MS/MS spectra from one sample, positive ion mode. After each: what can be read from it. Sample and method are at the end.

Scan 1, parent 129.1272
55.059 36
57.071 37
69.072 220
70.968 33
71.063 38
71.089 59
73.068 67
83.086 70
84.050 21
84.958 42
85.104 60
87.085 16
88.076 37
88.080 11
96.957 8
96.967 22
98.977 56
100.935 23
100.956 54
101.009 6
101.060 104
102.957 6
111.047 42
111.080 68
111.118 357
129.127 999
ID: Ion formula C8H17O+; adduct and structure open. This scan alone may not settle the call. Eluted at 1352 s.

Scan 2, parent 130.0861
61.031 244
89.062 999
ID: Ion formula C6H12NO2+; adduct and structure open. This scan alone may not settle the call. Some main peaks are unassigned, so the spectrum may be mixed. Eluted at 1354 s.

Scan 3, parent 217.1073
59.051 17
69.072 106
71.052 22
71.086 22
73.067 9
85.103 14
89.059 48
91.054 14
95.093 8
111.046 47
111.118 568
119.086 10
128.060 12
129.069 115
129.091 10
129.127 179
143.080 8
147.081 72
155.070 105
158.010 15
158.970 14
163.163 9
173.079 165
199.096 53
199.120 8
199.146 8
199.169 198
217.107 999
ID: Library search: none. No confident formula. By mass alone: 111.118 C8H15+, 89.059 C4H9O2+, 69.072 C5H9+. Eluted at 1354 s.

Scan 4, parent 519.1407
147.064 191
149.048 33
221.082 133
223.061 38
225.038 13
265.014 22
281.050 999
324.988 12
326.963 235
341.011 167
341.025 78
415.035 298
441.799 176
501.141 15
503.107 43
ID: Likely siloxane background ion. (p = 0.95). Eluted at 1359 s.

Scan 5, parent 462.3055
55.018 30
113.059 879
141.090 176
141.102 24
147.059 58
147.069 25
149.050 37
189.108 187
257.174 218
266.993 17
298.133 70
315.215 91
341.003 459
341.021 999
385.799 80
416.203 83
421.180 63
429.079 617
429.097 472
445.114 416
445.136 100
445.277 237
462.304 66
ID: Ion formula probably C23H44NO8+. Some main peaks are unassigned, so the spectrum may be mixed. Eluted at 1360 s.

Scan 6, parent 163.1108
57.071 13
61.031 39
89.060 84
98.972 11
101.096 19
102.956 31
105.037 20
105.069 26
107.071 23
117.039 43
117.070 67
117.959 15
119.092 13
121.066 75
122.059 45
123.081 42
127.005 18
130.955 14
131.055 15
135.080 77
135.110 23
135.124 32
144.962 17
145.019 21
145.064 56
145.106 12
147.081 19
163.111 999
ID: Ion formula probably C11H15O+. Eluted at 1361 s.

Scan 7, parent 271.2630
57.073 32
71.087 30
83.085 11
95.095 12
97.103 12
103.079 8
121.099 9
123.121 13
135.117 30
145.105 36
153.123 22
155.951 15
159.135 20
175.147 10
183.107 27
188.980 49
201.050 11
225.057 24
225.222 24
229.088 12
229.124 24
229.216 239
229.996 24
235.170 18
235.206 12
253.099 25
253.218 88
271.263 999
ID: Ion formula probably C17H35O2+. Possibly formed in the source. (p = 0.87). Eluted at 1362 s.
Fragment ions: 271.263 C17H35O2+ precursor; 229.216 C14H29O2+ (C3H6 lost); 225.222 C15H29O+ (C2H6O lost); 135.117 C10H15+ (C7H20O2 lost); 97.103 C7H13+ (C10H22O2 lost); 83.085 C6H11+ (C11H24O2 lost); 71.087 C5H11+

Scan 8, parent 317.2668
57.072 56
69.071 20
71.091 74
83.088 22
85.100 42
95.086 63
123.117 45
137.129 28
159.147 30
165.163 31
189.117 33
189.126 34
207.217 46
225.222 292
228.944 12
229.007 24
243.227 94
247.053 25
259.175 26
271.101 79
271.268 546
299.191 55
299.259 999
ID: A weak lead: MG 15:0, C18H36O4, [M+H]+. (p = 0.53). Eluted at 1365 s.
Fragment ions: 299.259 C18H35O3+ (H2O lost); 225.222 C15H29O+ (C3H8O3 lost); 123.117 C9H15+ (C9H22O4 lost); 95.086 C7H11+; 85.100 C6H13+

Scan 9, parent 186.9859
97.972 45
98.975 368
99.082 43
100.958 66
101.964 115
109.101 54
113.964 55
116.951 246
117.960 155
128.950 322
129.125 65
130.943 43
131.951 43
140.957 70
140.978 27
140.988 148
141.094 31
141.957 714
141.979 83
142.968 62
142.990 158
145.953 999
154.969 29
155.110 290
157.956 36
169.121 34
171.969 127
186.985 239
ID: Likely inorganic or metal-containing ion. (p = 0.80). Eluted at 1366 s.

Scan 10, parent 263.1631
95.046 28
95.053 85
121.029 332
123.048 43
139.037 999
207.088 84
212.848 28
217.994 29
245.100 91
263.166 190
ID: Ion formula probably C16H23O3+. Eluted at 1366 s.

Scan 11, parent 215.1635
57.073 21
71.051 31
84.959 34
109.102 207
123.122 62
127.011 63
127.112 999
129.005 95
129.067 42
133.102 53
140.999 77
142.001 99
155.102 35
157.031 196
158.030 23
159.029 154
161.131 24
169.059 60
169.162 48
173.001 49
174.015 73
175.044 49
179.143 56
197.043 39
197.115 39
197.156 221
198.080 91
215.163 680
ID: Ion C12H23O3+, likely [M+H]+ of C12H22O3; structure open. (p = 0.83). Eluted at 1367 s.
Fragment ions: 215.163 C12H23O3+ precursor; 197.156 C12H21O2+ (H2O lost); 179.143 C12H19O+ (2 H2O lost); 133.102 C10H13+ (C2H10O3 lost); 127.112 C8H15O+ (C4H8O2 lost); 109.102 C8H13+ (C4H10O3 lost)

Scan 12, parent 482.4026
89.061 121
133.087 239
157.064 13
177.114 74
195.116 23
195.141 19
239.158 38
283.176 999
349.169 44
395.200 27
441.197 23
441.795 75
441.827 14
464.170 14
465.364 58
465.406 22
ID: Ion C25H56NO7+, likely [M+NH4]+ of C25H52O7; structure open. Class: Organooxygen compounds. (p = 0.74). Eluted at 1367 s.
Fragment ions: 283.176 C12H27O7+ (C13H29N lost)
Ranked candidates for C25H52O7 [M+NH4]+: CCCCCCCCCCCCCOCCOCCOCCOCCOCCOCCO 0.20; CCCCCCCCCCCC(C)OCCOCCOCCOCCOCCOCCO (in silico) 0.07; something else 0.73

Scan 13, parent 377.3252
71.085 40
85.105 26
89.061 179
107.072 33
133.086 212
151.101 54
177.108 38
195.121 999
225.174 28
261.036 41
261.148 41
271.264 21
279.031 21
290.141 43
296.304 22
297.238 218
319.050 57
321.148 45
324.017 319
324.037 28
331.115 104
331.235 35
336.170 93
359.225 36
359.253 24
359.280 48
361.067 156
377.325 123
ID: Ion formula probably C21H45O5+. Class: Organooxygen compounds. (p = 0.58). Eluted at 1372 s.
Fragment ions: 377.325 C21H45O5+ precursor; 195.121 C8H19O5+ (C13H26 lost); 71.085 C5H11+
Ranked candidates for C21H44O5 [M+H]+: 2-[2-[2-(2-tridecoxyethoxy)ethoxy]ethoxy]ethanol, CCCCCCCCCCCCCOCCOCCOCCOCCO 0.38; something else 0.62

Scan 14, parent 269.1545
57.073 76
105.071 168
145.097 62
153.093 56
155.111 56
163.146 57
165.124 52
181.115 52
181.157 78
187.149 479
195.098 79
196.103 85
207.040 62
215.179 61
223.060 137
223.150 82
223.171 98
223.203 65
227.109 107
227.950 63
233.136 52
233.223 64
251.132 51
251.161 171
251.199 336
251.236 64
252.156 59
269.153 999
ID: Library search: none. No confident formula. Neutral losses: 2 H2O to 233.136, C3H6 to 227.109, CH2O2 to 223.150. By mass alone: 105.071 C8H9+. Eluted at 1374 s.

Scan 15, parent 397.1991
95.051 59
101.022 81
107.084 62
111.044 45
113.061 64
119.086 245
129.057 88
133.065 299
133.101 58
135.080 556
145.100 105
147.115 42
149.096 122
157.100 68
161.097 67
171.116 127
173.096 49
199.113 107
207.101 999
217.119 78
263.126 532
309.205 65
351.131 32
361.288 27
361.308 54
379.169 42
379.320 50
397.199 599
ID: Ion formula probably C24H29O5+. (p = 0.58). Eluted at 1378 s.
Fragment ions: 397.199 C24H29O5+ precursor; 263.126 C15H19O4+ (C9H10O lost); 207.101 C12H15O3+ (C12H14O2 lost); 199.113 C14H15O+ (C10H14O4 lost); 173.096 C12H13O+; 171.116 C13H15+; 161.097 C11H13O+; 157.100 C12H13+; 149.096 C10H13O+; 145.100 C11H13+; 135.080 C9H11O+; 133.101 C10H13+; 133.065 C9H9O+; 119.086 C9H11+; 113.061 C6H9O2+; 111.044 C6H7O2+; 107.084 C8H11+; 101.022 C4H5O3+; 95.051 C6H7O+
Ranked candidates for C24H30O6 [M+H-H2O]+: Dimethyldibenzylidene sorbitol, Cc1ccc(C2OC3COC(c4ccc(C)c(C)c4)OC3C(C(O)CO)O2)cc1C 0.10; Cc1cc(C)cc(C2OC3COC(c4cc(C)cc(C)c4)OC3C(C(O)CO)O2)c1 0.03; something else 0.87

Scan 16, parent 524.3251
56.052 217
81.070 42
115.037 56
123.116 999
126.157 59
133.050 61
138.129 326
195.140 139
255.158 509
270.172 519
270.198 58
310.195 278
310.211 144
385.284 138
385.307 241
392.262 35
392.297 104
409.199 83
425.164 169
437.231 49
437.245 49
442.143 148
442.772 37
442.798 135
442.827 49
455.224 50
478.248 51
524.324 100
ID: Ion formula probably C28H46NO8+. (p = 0.53). Eluted at 1382 s.
Fragment ions: 524.324 C28H46NO8+ precursor; 392.297 C27H38NO+ (CH8O7 lost); 385.307 C26H41O2+ (C2H5NO6 lost); 270.172 C14H24NO4+; 255.158 C14H23O4+; 195.140 C12H19O2+; 138.129 C9H16N+; 133.050 C5H9O4+; 123.116 C9H15+; 81.070 C6H9+

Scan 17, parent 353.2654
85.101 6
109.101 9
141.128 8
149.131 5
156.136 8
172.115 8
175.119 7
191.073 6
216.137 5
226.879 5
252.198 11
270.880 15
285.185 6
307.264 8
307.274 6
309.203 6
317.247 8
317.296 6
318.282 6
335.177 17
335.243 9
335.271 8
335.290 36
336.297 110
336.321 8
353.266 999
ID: Ion formula C19H38NaO4+; adduct and structure open. This ion alone may not settle the call. Eluted at 1391 s.

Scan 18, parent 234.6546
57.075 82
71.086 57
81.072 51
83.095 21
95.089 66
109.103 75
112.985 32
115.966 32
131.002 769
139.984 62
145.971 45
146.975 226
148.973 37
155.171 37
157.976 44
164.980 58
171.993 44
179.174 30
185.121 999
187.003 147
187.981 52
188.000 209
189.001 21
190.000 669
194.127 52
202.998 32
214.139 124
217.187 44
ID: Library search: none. No confident formula. Eluted at 1399 s.

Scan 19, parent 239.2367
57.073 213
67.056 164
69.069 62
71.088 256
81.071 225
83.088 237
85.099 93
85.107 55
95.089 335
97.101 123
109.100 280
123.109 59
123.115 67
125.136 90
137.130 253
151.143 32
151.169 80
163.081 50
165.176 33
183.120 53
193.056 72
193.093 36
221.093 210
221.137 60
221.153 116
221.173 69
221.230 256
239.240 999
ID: Ion formula probably C16H31O+. Eluted at 1400 s.

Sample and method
Instrument: TripleTOF 5600
Preparation in this study: Cell-free supernatant lyophilized, extracted with cold acetone, resuspended in water:acetonitrile 95:5. Phenyl-Hexyl nanoLC, TripleTOF 5600+ ESI positive, data-dependent acquisition.
Sample: run type: pooled QC; method: TripleTOF 5600+ positive, Phenyl-Hexyl nanoLC
Study: Untargeted Metabolomics of cell-free extracts from Aspergillus sydowii grown under low- and high-salt conditions
